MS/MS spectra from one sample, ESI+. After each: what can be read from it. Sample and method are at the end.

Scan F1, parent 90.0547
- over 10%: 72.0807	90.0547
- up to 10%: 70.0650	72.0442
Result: Ion formula C3H8NO2+; adduct and structure open. Some main peaks are unassigned, so the spectrum may be mixed. Elutes at 4.1 min.

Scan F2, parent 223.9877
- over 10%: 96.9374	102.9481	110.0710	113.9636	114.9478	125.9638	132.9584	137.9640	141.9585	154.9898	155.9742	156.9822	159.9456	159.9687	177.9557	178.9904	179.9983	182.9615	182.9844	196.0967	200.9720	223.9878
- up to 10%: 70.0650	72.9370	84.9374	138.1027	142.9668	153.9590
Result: Reads as inorganic or metal-containing ion. Elutes at 4.2 min.

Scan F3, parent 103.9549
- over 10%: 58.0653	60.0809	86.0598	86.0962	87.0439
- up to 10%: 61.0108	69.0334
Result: Unassigned. Elutes at 4.2 min.

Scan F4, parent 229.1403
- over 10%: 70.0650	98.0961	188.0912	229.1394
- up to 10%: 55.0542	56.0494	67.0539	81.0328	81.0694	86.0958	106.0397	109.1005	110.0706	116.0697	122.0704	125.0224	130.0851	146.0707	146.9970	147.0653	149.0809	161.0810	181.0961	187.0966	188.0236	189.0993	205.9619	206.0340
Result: By mass alone: 110.0706 C5H8N3+, 106.0397 C5H4N3+, 98.0961 C6H12N+, 86.0958 C5H12N+, 70.0650 C4H8N+. Often a marker: 110.0706 (histidine immonium), 86.0958 (leucine or isoleucine immonium), 70.0650 (proline immonium); isomers are possible. Elutes at 4.1 min.

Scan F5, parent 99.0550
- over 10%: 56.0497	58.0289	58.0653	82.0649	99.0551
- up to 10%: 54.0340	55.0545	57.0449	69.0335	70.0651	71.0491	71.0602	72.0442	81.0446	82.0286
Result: Ion formula C4H7N2O+; adduct and structure open. Elutes at 4.2 min.

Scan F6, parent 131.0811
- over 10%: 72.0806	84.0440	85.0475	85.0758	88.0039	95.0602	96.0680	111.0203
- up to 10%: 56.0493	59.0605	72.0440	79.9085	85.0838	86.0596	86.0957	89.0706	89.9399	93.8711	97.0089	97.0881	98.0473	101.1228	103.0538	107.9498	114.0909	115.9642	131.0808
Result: Likely formula C5H10N2O2 ([M+H]+, ion C5H11N2O2+). Elutes at 4.2 min.
Peak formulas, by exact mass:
  m/z 131.0808 C5H11N2O2+ (precursor)
  m/z 95.0602 C5H7N2+
  m/z 89.0706 C3H9N2O+
  m/z 86.0596 C4H8NO+
  m/z 85.0758 C4H9N2+
  m/z 84.0440 C4H6NO+
  m/z 72.0806 C4H10N+
  m/z 59.0605 C2H7N2+
  m/z 56.0493 C3H6N+

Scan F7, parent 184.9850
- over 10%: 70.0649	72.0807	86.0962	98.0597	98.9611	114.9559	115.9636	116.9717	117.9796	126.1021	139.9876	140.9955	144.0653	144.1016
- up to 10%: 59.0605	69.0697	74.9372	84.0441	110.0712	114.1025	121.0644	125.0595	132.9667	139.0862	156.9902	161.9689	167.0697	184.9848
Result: Reads as inorganic or metal-containing ion. This scan alone may not settle the call. Elutes at 4.2 min.

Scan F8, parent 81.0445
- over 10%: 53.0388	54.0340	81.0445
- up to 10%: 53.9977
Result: Likely formula C4H4N2 ([M+H]+, ion C4H5N2+). Elutes at 4.3 min.
Structure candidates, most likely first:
  Pyrimidine, c1cncnc1 as [M+H]+ (0.18)
  1H-imidazol-5-ylmethanol, OCc1cnc[nH]1 as [M+H-H2O]+ (0.07)
  Pyrazine, c1cnccn1 as [M+H]+ (0.03)
  other (0.72)
Peak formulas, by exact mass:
  m/z 81.0445 C4H5N2+ (precursor)
  m/z 54.0340 C3H4N+

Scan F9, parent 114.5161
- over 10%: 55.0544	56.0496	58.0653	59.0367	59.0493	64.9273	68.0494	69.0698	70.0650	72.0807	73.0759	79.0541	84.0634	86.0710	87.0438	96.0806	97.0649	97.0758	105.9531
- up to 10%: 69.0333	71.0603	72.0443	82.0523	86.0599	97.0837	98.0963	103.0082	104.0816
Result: Unknown. Elutes at 4.2 min.

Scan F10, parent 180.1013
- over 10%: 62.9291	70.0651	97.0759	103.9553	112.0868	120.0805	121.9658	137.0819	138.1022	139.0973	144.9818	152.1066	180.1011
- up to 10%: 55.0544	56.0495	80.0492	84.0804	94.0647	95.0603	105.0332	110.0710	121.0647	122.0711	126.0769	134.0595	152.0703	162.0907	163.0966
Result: Likely formula C10H13NO2 ([M+H]+, ion C10H14NO2+). Elutes at 4.1 min.

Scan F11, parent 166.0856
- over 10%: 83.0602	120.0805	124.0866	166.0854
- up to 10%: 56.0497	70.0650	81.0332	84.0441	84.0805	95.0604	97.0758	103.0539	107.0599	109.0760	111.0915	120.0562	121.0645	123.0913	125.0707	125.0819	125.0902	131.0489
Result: Likely Phenylalanine, NC(Cc1ccccc1)C(=O)O (C9H11NO2, [M+H]+). Class: Carboxylic acids and derivatives. Elutes at 4.1 min.
Structure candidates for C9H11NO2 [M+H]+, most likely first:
  Phenylalanine, NC(Cc1ccccc1)C(=O)O (0.87)
  other (0.13)
Peak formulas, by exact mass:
  m/z 166.0854 C9H12NO2+ (precursor)
  m/z 121.0645 C8H9O+
  m/z 120.0805 C8H10N+ phenylalanine immonium
  m/z 103.0539 C8H7+
  m/z 81.0332 C5H5O+
  m/z 70.0650 C4H8N+
  m/z 56.0497 C3H6N+

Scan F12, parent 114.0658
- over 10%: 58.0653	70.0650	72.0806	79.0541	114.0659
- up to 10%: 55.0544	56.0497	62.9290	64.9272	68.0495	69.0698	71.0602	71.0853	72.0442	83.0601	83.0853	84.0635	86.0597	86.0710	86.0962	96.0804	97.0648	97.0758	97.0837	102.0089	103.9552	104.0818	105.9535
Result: Ion formula C4H8N3O+; adduct and structure open. Elutes at 4.3 min.

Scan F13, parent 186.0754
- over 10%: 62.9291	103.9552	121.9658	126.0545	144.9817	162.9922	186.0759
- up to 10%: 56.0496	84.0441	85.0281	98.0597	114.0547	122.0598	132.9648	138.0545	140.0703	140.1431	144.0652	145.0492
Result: Tentative composition C8H12NO4+. Some main peaks are unassigned, so the spectrum may be mixed. Elutes at 4.1 min.

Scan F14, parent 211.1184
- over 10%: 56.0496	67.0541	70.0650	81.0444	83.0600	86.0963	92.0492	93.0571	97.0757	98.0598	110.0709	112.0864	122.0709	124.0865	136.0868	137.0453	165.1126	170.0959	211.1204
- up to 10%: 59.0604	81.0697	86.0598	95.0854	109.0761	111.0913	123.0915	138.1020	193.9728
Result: Tentative composition C9H15N4O2+. Elutes at 4.3 min.
Peak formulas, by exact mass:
  m/z 211.1204 C9H15N4O2+ (precursor)
  m/z 165.1126 C8H13N4+
  m/z 138.1020 C7H12N3+
  m/z 137.0453 C5H5N4O+
  m/z 136.0868 C7H10N3+
  m/z 124.0865 C6H10N3+
  m/z 123.0915 C7H11N2+
  m/z 122.0709 C6H8N3+
  m/z 112.0864 C5H10N3+
  m/z 111.0913 C6H11N2+
  m/z 110.0709 C5H8N3+
  m/z 109.0761 C6H9N2+
  m/z 98.0598 C5H8NO+
  m/z 97.0757 C5H9N2+
  m/z 95.0854 C7H11+
  m/z 93.0571 C6H7N+•
  m/z 92.0492 C6H6N+
  m/z 86.0963 C5H12N+
  m/z 86.0598 C4H8NO+
  m/z 83.0600 C4H7N2+
  m/z 81.0697 C6H9+
  m/z 81.0444 C4H5N2+
  m/z 70.0650 C4H8N+
  m/z 67.0541 C5H7+
  m/z 59.0604 C2H7N2+
  m/z 56.0496 C3H6N+

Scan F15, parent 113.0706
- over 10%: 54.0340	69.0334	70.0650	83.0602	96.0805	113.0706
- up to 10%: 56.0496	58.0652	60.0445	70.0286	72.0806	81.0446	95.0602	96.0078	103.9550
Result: Likely formula C5H8N2O ([M+H]+, ion C5H9N2O+). Elutes at 4.2 min.
Structure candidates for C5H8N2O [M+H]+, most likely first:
  2H-pyrimidin-1-ylmethanol, OCN1C=CC=NC1 (0.13)
  other (0.87)
Peak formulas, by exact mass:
  m/z 113.0706 C5H9N2O+ (precursor)
  m/z 95.0602 C5H7N2+
  m/z 83.0602 C4H7N2+
  m/z 81.0446 C4H5N2+
  m/z 70.0650 C4H8N+
  m/z 70.0286 C3H4NO+
  m/z 69.0334 C4H5O+
  m/z 60.0445 C2H6NO+
  m/z 54.0340 C3H4N+

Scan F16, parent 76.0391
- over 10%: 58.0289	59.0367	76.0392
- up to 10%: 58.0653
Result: Likely formula C2H5NO2 ([M+H]+, ion C2H6NO2+). Elutes at 4.2 min.
Structure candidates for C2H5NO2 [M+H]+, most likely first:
  aci-nitroethane, CC=[N+]([O-])O (0.22)
  Acetohydroxamic acid, CC(=O)NO (0.11)
  N-hydroxy-N-methylformamide, CN(O)C=O (0.04)
  N-methoxymethanimine oxide, C=[N+]([O-])OC (0.03)
  other (0.60)
Peak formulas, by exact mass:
  m/z 76.0392 C2H6NO2+ (precursor)
  m/z 58.0289 C2H4NO+

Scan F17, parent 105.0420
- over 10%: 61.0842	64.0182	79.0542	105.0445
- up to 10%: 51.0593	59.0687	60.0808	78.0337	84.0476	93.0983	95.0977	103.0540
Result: Not annotated. Elutes at 4.2 min.

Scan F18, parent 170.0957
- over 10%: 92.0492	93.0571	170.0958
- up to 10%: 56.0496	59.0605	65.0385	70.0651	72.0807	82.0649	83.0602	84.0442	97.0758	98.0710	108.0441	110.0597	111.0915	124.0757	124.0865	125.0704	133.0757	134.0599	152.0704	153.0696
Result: Ion formula C12H12N+; adduct and structure open. This scan alone may not settle the call. Elutes at 4.2 min.
Peak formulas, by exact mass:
  m/z 170.0958 C12H12N+ (precursor)
  m/z 153.0696 C12H9+
  m/z 93.0571 C6H7N+•
  m/z 92.0492 C6H6N+
  m/z 70.0651 C4H8N+
  m/z 65.0385 C5H5+
  m/z 56.0496 C3H6N+

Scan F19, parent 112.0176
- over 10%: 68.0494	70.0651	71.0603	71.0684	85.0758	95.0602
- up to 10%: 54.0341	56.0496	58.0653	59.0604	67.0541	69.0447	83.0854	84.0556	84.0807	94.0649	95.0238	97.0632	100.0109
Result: Unknown. Elutes at 4.2 min.

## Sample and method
Sample origin: Mus musculus
MS platform: Q Exactive
Preparation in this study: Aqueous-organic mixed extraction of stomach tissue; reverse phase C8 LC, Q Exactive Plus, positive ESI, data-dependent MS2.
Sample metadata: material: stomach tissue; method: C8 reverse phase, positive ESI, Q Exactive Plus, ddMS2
Study: Mice GIMap Stomach Positive
